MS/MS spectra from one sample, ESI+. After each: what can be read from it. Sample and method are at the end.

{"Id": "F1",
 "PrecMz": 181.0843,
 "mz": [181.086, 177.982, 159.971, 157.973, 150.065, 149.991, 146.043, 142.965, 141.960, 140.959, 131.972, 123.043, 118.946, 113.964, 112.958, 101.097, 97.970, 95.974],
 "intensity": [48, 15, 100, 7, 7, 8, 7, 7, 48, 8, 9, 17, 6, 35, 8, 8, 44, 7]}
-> Reads as inorganic or metal-containing ion. (p = 0.80). Eluted at 2.9 min.

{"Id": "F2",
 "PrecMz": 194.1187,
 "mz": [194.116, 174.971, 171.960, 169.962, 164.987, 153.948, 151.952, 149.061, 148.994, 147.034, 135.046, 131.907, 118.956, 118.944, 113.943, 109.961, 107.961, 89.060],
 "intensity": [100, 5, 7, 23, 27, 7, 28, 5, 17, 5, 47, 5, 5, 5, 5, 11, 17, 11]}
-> Losses from the precursor: C2H7N to 149.061, C3H9N to 135.046. Eluted at 2.9 min.

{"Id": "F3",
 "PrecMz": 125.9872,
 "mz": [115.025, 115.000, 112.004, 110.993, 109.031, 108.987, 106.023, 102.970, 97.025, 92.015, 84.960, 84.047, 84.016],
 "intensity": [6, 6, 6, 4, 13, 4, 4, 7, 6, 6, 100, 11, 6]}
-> Reads as inorganic or metal-containing ion. (p = 0.80). Eluted at 3.0 min.

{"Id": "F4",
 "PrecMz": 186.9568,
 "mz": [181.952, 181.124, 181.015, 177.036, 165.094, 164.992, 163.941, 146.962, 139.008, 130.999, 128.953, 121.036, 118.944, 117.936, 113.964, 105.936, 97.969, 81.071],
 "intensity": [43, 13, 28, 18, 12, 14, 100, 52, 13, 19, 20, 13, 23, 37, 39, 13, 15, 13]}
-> Reads as inorganic or metal-containing ion. (p = 0.65). Eluted at 3.0 min.

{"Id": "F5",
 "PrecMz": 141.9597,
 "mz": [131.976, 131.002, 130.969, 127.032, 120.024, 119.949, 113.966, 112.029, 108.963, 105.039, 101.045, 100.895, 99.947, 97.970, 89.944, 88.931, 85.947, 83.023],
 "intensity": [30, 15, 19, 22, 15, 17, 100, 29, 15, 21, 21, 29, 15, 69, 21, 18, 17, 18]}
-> Reads as inorganic or metal-containing ion. (p = 0.65). Eluted at 3.2 min.

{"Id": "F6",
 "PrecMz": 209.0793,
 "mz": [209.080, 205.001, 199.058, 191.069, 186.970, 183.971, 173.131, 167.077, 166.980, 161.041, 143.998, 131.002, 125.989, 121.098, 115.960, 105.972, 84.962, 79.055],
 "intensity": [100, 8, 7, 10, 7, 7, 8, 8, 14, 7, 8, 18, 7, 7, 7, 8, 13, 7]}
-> Not annotated. Eluted at 3.2 min.

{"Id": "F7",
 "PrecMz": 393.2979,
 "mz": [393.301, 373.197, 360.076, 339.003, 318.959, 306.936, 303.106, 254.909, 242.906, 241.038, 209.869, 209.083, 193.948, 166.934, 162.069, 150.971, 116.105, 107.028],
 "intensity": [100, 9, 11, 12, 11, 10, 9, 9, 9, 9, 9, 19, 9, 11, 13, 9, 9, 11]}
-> Ion formula probably C22H42NaO4+. Another ion of the same compound would help confirm this. Eluted at 3.2 min.

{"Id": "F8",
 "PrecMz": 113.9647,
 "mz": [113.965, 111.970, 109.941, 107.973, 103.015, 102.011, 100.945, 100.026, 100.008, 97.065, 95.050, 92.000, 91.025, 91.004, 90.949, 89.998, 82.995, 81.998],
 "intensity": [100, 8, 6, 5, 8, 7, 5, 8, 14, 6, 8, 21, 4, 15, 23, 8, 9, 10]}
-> No confident match or formula. Eluted at 3.3 min.

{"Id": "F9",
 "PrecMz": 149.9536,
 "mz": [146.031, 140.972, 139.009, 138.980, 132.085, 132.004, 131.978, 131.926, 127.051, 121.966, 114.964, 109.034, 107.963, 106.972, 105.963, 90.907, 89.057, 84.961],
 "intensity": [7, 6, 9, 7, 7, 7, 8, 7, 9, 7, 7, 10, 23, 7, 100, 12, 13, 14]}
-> Reads as inorganic or metal-containing ion. (p = 0.65). Eluted at 3.4 min.

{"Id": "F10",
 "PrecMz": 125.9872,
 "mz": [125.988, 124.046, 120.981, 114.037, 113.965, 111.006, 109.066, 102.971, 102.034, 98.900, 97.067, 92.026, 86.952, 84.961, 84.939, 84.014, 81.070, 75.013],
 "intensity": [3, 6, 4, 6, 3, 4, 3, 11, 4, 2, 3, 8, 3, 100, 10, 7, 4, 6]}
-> Reads as inorganic or metal-containing ion. (p = 0.80). Eluted at 3.4 min.

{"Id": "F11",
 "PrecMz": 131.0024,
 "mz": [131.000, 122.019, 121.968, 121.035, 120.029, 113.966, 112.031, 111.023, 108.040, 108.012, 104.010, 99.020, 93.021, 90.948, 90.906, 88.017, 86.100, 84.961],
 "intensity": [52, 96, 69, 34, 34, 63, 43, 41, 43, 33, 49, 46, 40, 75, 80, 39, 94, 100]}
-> Losses from the precursor: C2H6O to 84.961. Eluted at 3.4 min.

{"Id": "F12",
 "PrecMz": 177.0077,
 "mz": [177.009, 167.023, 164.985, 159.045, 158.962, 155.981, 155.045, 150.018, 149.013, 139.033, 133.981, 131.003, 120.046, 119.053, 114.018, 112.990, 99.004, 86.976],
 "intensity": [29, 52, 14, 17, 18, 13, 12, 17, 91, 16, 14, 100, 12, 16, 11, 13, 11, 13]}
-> Reads as metal adduct ion. This scan alone may not settle the call. (p = 0.95). Eluted at 3.5 min.

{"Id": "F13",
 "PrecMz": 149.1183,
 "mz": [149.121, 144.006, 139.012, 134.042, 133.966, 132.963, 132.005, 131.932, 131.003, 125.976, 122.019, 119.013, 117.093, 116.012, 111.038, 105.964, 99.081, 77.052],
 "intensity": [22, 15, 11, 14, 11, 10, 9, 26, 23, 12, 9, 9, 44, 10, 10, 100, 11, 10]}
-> Losses from the precursor: CH4O to 117.093. Eluted at 3.5 min.

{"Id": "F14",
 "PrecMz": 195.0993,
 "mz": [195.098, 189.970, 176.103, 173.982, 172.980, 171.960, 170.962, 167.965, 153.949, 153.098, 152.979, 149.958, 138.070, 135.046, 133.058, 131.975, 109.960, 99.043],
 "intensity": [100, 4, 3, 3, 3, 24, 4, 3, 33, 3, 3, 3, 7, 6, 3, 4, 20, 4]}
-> Unknown. Eluted at 3.6 min.

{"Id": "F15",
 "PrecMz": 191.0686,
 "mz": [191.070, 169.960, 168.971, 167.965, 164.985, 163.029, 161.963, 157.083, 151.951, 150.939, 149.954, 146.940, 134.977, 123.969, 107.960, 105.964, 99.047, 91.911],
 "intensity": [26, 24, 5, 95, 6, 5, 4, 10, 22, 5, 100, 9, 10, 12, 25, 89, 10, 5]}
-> Reads as inorganic or metal-containing ion. (p = 0.80). Eluted at 3.6 min.

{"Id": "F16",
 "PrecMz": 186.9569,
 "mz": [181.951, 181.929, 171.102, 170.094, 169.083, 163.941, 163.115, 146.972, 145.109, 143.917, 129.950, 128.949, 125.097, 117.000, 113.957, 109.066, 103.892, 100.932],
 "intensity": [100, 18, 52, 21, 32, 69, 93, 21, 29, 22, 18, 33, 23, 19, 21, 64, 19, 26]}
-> Reads as inorganic or metal-containing ion. This scan alone may not settle the call. (p = 0.76). Eluted at 3.6 min.

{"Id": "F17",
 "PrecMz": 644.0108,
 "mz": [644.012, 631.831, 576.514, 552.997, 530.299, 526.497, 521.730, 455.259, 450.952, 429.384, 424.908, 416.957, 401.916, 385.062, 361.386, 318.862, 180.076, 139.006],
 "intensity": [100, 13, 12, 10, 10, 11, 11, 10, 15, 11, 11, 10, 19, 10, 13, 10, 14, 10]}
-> Reads as inorganic or metal-containing ion. (p = 0.65). Eluted at 3.7 min.

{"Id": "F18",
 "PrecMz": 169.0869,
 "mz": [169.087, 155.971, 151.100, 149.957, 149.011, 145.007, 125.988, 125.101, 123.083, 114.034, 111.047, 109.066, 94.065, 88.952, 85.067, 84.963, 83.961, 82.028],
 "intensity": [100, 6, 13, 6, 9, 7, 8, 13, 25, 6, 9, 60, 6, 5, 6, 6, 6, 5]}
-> The ion is C9H13O3+. This scan alone may not settle the call. Eluted at 3.7 min.

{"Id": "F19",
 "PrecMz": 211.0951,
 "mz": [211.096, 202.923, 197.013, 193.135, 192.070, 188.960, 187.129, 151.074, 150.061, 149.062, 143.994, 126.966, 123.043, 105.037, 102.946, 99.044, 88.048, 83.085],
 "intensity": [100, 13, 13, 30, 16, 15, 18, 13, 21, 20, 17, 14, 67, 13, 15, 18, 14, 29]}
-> Ion formula probably C9H16NaO4+. This spectrum alone may not be enough to confirm it. Eluted at 3.7 min.

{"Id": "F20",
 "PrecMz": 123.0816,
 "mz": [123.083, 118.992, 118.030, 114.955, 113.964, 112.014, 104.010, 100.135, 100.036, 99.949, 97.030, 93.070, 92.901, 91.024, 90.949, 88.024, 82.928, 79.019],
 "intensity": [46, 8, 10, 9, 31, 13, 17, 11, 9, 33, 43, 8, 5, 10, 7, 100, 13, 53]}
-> Unassigned. Eluted at 3.7 min.

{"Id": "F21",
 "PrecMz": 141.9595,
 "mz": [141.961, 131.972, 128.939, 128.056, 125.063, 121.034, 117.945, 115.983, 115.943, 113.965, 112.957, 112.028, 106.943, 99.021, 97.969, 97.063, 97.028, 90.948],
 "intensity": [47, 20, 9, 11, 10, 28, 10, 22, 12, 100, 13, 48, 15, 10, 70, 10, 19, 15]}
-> Reads as inorganic or metal-containing ion. This scan alone may not settle the call. (p = 0.78). Eluted at 3.7 min.

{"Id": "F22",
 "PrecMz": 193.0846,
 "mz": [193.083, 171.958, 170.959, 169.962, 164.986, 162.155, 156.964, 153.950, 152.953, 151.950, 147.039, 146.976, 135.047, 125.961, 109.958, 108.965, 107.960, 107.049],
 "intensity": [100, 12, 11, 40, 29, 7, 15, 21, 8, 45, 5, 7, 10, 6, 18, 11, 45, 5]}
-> Reads as inorganic or metal-containing ion. This scan alone may not settle the call. (p = 0.78). Eluted at 3.8 min.

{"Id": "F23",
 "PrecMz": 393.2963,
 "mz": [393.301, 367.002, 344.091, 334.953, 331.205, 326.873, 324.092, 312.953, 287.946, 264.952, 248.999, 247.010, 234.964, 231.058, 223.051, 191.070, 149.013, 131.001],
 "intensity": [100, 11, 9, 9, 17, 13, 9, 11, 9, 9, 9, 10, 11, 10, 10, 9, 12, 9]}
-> Ion formula probably C22H42NaO4+. Another ion of the same compound would help confirm this. Eluted at 3.8 min.

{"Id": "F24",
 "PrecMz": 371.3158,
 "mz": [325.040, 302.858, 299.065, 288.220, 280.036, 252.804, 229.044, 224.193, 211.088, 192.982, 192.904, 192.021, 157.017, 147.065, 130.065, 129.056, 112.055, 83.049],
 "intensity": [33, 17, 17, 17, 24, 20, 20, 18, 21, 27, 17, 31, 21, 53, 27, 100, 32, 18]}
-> Ion formula probably C22H43O4+. Some main peaks are unassigned, so the spectrum may be mixed. Eluted at 3.9 min.

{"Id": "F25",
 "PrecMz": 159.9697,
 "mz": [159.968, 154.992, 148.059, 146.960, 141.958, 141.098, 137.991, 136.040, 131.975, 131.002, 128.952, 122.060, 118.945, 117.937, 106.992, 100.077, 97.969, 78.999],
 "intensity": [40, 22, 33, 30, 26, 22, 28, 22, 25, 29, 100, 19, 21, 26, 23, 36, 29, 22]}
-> Ion formula probably C4H2NO4S+. This spectrum alone may not be enough to confirm it. Some main peaks are unassigned, so the spectrum may be mixed. Eluted at 3.9 min.

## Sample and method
Species: Mus musculus
Acquired on: maXis 4G
Preparation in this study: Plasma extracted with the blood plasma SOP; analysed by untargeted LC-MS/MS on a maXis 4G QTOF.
This injection: group: germ-free mouse
Dataset: Nobel twin study blood plasma
Keywords: blood, serum, twins, NAFLD, Cirrhosis
Repository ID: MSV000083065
